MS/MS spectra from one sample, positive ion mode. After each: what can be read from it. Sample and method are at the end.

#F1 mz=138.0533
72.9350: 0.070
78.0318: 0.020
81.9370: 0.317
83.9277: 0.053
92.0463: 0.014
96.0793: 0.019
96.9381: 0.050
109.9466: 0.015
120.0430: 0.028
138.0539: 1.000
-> The ion is C7H8NO2+. A better scan would help confirm this. Eluted at 0.1 min.

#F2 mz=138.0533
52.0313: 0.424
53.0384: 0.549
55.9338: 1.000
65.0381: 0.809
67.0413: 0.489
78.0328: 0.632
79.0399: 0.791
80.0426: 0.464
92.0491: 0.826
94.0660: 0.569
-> The ion is C7H8NO2+. Confidence 1.00. Eluted at 0.1 min.
Annotated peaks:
- 53.0384 C4H5+ (loss of C3H3NO2)
- 65.0381 C5H5+ (loss of C2H3NO2)
- 78.0328 C5H4N+ (loss of C2H4O2)
- 92.0491 C6H6N+ (loss of CH2O2)
- 94.0660 C6H8N+ (loss of CO2)

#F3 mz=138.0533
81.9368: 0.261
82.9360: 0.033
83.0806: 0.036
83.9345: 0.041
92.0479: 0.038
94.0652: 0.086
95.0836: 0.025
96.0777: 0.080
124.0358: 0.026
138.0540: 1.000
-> The ion is C7H8NO2+. A better scan would help confirm this. Eluted at 0.1 min.

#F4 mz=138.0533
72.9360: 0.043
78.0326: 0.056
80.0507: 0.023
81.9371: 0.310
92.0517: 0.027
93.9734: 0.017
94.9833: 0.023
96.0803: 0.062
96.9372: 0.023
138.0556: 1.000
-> The ion is C7H8NO2+. A better scan would help confirm this. Eluted at 0.2 min.

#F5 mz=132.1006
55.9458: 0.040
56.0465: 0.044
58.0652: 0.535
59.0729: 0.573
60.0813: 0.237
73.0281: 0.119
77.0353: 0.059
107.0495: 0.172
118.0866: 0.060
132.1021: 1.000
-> Likely formula C6H13NO2 ([M+H]+, ion C6H14NO2+). Confidence 0.89. Eluted at 0.2 min.
Possible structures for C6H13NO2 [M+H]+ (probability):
- 0.55 Beta-alanine betaine, C[N+](C)(C)CCC(=O)[O-]
- 0.45 other
Annotated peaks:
- 58.0652 C3H8N+ (loss of C3H6O2)
- 60.0813 C3H10N+ (loss of C3H4O2)
- 73.0281 C3H5O2+ (loss of C3H9N)
- 118.0866 C5H12NO2+ (loss of CH2)
- 132.1021 precursor

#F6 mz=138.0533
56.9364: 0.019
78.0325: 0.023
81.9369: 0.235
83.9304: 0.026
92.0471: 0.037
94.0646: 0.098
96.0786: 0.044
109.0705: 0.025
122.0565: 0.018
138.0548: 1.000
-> The ion is C7H8NO2+. A better scan would help confirm this. Eluted at 0.2 min.

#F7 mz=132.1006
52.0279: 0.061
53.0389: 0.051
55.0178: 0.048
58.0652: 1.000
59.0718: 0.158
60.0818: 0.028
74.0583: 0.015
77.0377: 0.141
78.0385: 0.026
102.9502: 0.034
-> The ion is C6H14NO2+. A better scan would help confirm this. Confidence 0.97. Eluted at 0.2 min.
Possible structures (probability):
- 0.30 Alanine betaine, CC(C(=O)[O-])[N+](C)(C)C as [M+H]+
- 0.06 (2-methoxy-2-oxoethyl)-trimethylazanium, COC(=O)C[N+](C)(C)C as [M]+
- 0.04 Beta-alanine betaine, C[N+](C)(C)CCC(=O)[O-] as [M+H]+
- 0.03 (3-hydroxy-2-oxopropyl)-trimethylazanium, C[N+](C)(C)CC(=O)CO as [M]+
- 0.57 other
Annotated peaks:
- 53.0389 C4H5+ (loss of C2H9NO2)
- 55.0178 C3H3O+ (loss of C3H11NO)
- 58.0652 C3H8N+ (loss of C3H6O2)

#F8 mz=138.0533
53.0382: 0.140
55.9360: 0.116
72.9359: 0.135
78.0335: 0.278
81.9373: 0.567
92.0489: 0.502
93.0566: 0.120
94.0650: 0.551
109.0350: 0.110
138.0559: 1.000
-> The ion is C7H8NO2+. Likely class: Pyridines and derivatives. Confidence 1.00. Eluted at 0.2 min.
Annotated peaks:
- 53.0382 C4H5+ (loss of C3H3NO2)
- 78.0335 C5H4N+ (loss of C2H4O2)
- 92.0489 C6H6N+ (loss of CH2O2)
- 94.0650 C6H8N+ (loss of CO2)
- 138.0559 precursor

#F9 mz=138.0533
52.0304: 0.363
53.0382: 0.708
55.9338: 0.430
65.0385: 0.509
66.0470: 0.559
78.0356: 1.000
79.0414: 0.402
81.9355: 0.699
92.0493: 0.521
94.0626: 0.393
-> The ion is C7H8NO2+. Confidence 1.00. Eluted at 0.2 min.
Annotated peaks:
- 53.0382 C4H5+ (loss of C3H3NO2)
- 65.0385 C5H5+ (loss of C2H3NO2)
- 92.0493 C6H6N+ (loss of CH2O2)

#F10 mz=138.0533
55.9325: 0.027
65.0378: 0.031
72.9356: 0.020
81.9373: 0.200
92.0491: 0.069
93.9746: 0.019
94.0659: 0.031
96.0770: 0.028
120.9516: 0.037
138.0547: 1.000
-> The ion is C7H8NO2+. A better scan would help confirm this. Eluted at 0.3 min.

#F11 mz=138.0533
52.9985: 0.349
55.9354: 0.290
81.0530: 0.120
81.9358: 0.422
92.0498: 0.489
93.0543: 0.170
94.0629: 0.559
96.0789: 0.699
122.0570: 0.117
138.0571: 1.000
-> Neutral losses: CO2 to 94.0629. Fragments with one fitting formula: 92.0498 C6H6N+. Formula: undetermined. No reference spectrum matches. Eluted at 0.3 min.

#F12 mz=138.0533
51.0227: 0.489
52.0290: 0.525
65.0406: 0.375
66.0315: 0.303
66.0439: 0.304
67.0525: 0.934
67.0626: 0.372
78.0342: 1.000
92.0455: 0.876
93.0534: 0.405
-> Tentatively Trigonelline, C[n+]1cccc(C(=O)[O-])c1 (C7H8NO2, [M]+). Likely class: Pyridines and derivatives. A better scan would help confirm this. Confidence 0.54. Eluted at 0.3 min.
Possible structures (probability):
- 0.54 Trigonelline, C[n+]1cccc(C(=O)[O-])c1 as [M]+
- 0.07 Homarine, C[n+]1ccccc1C(=O)[O-] as [M+H]+
- 0.39 other
Annotated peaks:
- 51.0227 C4H3+ (loss of C3H5NO2)
- 67.0525 C5H7+ (loss of C2HNO2)
- 78.0342 C5H4N+ (loss of C2H4O2)

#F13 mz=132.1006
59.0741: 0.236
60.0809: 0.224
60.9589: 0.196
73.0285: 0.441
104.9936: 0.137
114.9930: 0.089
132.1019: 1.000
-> Best ion formula, uncertain: C6H14NO2+. Confidence 0.72. Eluted at 0.3 min.
Possible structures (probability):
- 0.13 (2-hydroxy-3-oxopropyl)-trimethylazanium, C[N+](C)(C)CC(O)C=O as [M]+
- 0.05 Beta-alanine betaine, C[N+](C)(C)CCC(=O)[O-] as [M+H]+
- 0.82 other
Annotated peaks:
- 60.0809 C3H10N+ (loss of C3H4O2)
- 73.0285 C3H5O2+ (loss of C3H9N)
- 132.1019 precursor

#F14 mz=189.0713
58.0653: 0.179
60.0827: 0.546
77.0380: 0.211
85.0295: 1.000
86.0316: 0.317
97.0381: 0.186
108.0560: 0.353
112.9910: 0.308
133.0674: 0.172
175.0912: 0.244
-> Fragments with one fitting formula: 85.0295 C4H5O2+, 58.0653 C3H8N+. Possible markers: 85.0295 (the acylcarnitine marker). Formula: undetermined. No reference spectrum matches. Eluted at 0.4 min.

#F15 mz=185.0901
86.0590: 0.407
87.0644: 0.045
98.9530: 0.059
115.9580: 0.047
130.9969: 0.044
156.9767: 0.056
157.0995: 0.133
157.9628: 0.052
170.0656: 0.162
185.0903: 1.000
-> The ion is C8H13N2O3+. A better scan would help confirm this. Eluted at 0.4 min.

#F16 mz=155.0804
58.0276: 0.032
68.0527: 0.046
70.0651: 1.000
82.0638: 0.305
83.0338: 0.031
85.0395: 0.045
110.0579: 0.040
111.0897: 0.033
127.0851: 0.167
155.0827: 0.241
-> Likely Cyclo-prolylglycine, O=C1NCC(=O)N2CCCC12 or a close isomer (C7H10N2O2, [M+H]+). Confidence 0.86. Eluted at 0.4 min.
Possible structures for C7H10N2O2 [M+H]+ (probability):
- 0.86 Cyclo-prolylglycine, O=C1NCC(=O)N2CCCC12
- 0.14 other
Annotated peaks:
- 70.0651 C4H8N+ (loss of C3H3NO2)
- 82.0638 C5H8N+ (loss of C2H3NO2)
- 85.0395 C3H5N2O+ (loss of C4H6O)
- 127.0851 C6H11N2O+ (loss of CO)
- 155.0827 precursor

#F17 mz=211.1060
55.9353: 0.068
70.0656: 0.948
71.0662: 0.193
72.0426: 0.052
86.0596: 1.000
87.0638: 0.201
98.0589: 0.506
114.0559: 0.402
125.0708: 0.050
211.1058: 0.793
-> Tentatively Cyclic-Pro-hyp, O=C1C2CC(O)CN2C(=O)C2CCCN12 or a related isomer (C10H14N2O3, [M+H]+). Likely class: Carboxylic acids and derivatives. Confidence 0.58. Eluted at 0.4 min.
Possible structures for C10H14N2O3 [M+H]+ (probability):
- 0.58 Cyclic-Pro-hyp, O=C1C2CC(O)CN2C(=O)C2CCCN12
- 0.42 other
Annotated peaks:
- 70.0656 C4H8N+
- 72.0426 C3H6NO+
- 86.0596 C4H8NO+
- 98.0589 C5H8NO+
- 114.0559 C5H8NO2+ (loss of C5H7NO)
- 125.0708 C6H9N2O+ (loss of C4H6O2)
- 211.1058 precursor

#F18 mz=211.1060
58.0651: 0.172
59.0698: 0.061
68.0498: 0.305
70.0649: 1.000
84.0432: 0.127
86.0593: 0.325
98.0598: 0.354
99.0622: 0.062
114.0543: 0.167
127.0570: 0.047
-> Tentatively Cyclic-Pro-hyp, O=C1C2CC(O)CN2C(=O)C2CCCN12 or a related isomer (C10H14N2O3, [M+H]+). Confidence 0.57. Eluted at 0.4 min.
Possible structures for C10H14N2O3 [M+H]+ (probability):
- 0.57 Cyclic-Pro-hyp, O=C1C2CC(O)CN2C(=O)C2CCCN12
- 0.43 other
Annotated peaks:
- 58.0651 C3H8N+
- 68.0498 C4H6N+
- 70.0649 C4H8N+
- 84.0432 C4H6NO+
- 86.0593 C4H8NO+
- 98.0598 C5H8NO+
- 114.0543 C5H8NO2+ (loss of C5H7NO)

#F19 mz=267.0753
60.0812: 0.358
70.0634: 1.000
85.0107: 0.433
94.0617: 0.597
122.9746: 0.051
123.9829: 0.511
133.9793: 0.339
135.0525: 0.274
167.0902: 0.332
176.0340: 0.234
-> Best ion formula, uncertain: C10H16N2NaO3S+. A better scan would help confirm this. Confidence 0.69. Eluted at 0.4 min.
Possible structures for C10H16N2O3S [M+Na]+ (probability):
- 0.26 Cyclo(L-Pro-OMet), C[S+]([O-])CCC1NC(=O)C2CCCN2C1=O
- 0.74 other
Annotated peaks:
- 60.0812 C3H10N+
- 70.0634 C4H8N+
- 85.0107 C4H5S+
- 94.0617 C4H9NNa+
- 123.9829 C3H3NNaOS+
- 135.0525 C5H8N2NaO+
- 176.0340 C4H11NNaO3S+ (loss of C6H5N)

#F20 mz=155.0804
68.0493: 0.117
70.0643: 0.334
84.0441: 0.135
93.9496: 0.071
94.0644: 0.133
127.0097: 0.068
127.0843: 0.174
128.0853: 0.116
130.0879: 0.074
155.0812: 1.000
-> Likely formula C7H10N2O2 ([M+H]+, ion C7H11N2O2+). Confidence 0.79. Eluted at 0.4 min.
Possible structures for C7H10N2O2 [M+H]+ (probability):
- 0.16 1,4,5,6,7,8-hexahydro-[1,2]oxazolo[3,4-c]azepin-3-one, O=c1o[nH]c2c1CCCNC2
- 0.10 Cyclo-prolylglycine, O=C1NCC(=O)N2CCCC12
- 0.05 1,4,5,6,7,8-hexahydro-[1,2]oxazolo[4,3-c]azepin-3-one, O=c1o[nH]c2c1CNCCC2
- 0.69 other
Annotated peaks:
- 68.0493 C4H6N+ (loss of C3H5NO2)
- 70.0643 C4H8N+ (loss of C3H3NO2)
- 84.0441 C4H6NO+ (loss of C3H5NO)
- 94.0644 C6H8N+ (loss of CH3NO2)
- 155.0812 precursor

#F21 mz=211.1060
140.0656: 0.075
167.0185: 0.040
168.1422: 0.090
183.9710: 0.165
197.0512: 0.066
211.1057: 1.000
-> Best ion formula, uncertain: C10H15N2O3+. A better scan would help confirm this. Eluted at 0.5 min.

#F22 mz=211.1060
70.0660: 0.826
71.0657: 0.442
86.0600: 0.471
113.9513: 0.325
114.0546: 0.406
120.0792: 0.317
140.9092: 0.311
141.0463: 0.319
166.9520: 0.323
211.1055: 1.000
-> The ion is C10H15N2O3+. A better scan would help confirm this. Eluted at 0.5 min.

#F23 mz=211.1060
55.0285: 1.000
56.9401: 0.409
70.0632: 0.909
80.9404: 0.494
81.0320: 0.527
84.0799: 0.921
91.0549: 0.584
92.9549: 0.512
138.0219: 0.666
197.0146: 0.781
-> Best ion formula, uncertain: C10H15N2O3+. A better scan would help confirm this. Much of the strong signal is not assigned to this ion. Eluted at 0.5 min.

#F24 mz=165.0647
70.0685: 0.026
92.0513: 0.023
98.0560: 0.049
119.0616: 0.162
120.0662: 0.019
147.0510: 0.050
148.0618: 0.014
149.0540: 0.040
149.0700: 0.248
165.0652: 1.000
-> Likely formula C8H8N2O2 ([M+H]+, ion C8H9N2O2+). Eluted at 0.5 min.

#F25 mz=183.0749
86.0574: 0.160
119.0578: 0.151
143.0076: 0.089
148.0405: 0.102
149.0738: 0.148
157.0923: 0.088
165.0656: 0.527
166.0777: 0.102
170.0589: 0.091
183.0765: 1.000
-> Best ion formula, uncertain: C8H11N2O3+. A better scan would help confirm this. Eluted at 0.5 min.

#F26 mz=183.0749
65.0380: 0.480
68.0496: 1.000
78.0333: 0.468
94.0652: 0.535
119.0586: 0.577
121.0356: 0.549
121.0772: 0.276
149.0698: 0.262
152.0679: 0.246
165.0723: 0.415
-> Best ion formula, uncertain: C8H11N2O3+. This ion alone may not settle the call. Confidence 0.72. Eluted at 0.5 min.
Annotated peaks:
- 65.0380 C5H5+
- 68.0496 C4H6N+
- 78.0333 C5H4N+
- 94.0652 C6H8N+ (loss of C2H3NO3)
- 119.0586 C7H7N2+ (loss of CH2O2 + H2O)
- 121.0772 C7H9N2+ (loss of CH2O3)

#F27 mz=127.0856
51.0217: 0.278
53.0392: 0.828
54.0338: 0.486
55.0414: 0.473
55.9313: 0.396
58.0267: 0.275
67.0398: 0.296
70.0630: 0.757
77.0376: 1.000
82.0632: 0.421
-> Likely formula C6H10N2O ([M+H]+, ion C6H11N2O+). A better scan would help confirm this. Confidence 0.81. Eluted at 0.5 min.
Annotated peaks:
- 51.0217 C4H3+ (loss of C2H8N2O)
- 53.0392 C4H5+ (loss of C2H6N2O)
- 54.0338 C3H4N+ (loss of C3H7NO)
- 82.0632 C5H8N+ (loss of CH3NO)

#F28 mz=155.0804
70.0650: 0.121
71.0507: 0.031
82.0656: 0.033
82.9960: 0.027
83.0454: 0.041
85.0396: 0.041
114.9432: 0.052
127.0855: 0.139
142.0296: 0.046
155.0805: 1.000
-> Tentatively Cyclo-prolylglycine, O=C1NCC(=O)N2CCCC12 or a related isomer (C7H10N2O2, [M+H]+). Confidence 0.50. Eluted at 0.5 min.
Possible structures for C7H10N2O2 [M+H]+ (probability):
- 0.50 Cyclo-prolylglycine, O=C1NCC(=O)N2CCCC12
- 0.04 3-prop-2-enylpiperazine-2,5-dione, C=CCC1NC(=O)CNC1=O
- 0.03 3-propylidenepiperazine-2,5-dione, CCC=C1NC(=O)CNC1=O
- 0.43 other
Annotated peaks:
- 70.0650 C4H8N+ (loss of C3H3NO2)
- 82.0656 C5H8N+ (loss of C2H3NO2)
- 85.0396 C3H5N2O+ (loss of C4H6O)
- 127.0855 C6H11N2O+ (loss of CO)
- 155.0805 precursor

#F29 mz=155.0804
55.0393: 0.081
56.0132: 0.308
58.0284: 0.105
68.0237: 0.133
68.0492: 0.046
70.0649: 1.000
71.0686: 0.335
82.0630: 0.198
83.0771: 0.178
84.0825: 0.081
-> Tentatively Cyclo-prolylglycine, O=C1NCC(=O)N2CCCC12 or a related isomer (C7H10N2O2, [M+H]+). A better scan would help confirm this. Confidence 0.62. Eluted at 0.5 min.
Possible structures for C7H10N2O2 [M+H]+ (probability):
- 0.62 Cyclo-prolylglycine, O=C1NCC(=O)N2CCCC12
- 0.11 3-propylidenepiperazine-2,5-dione, CCC=C1NC(=O)CNC1=O
- 0.27 other
Annotated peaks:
- 56.0132 C2H2NO+ (loss of C5H9NO)
- 58.0284 C2H4NO+ (loss of C5H7NO)
- 68.0492 C4H6N+ (loss of C3H5NO2)
- 70.0649 C4H8N+ (loss of C3H3NO2)

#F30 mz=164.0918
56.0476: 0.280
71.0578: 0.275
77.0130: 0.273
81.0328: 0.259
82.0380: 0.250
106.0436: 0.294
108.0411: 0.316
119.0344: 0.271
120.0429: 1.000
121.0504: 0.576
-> Tentatively 6-dimethylaminopurine, CN(C)c1ncnc2nc[nH]c12 (C7H9N5, [M+H]+). Confidence 0.58. Eluted at 0.5 min.
Possible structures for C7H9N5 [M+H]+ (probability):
- 0.58 6-dimethylaminopurine, CN(C)c1ncnc2nc[nH]c12
- 0.42 other
Annotated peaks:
- 56.0476 C3H6N+
- 77.0130 C4HN2+ (loss of C3H9N3)
- 119.0344 C5H3N4+ (loss of C2H7N)
- 121.0504 C5H5N4+ (loss of C2H5N)

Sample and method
Species: Antarctic bacteria
Instrument: Agilent QTOF
Treatment: sodium nitroprusside (SNP)
Medium: CGA
Dataset: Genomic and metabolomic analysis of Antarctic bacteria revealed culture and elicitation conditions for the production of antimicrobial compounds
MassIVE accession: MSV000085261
